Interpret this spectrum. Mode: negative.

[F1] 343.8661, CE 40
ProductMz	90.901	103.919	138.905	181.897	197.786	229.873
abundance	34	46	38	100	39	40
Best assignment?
Reads as inorganic or metal-containing ion. It comes off at 2.9 min.

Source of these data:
Sample origin: Edwardsiella tarda
Acquired on: Agilent 6470A
Strain: ATCC 15947
Medium: M9 minimal medium
Material: Bacterial cells
Time: 5 h
Treatment: exogenous L-arginine
Sample metadata: sample source: Wild-type
Title: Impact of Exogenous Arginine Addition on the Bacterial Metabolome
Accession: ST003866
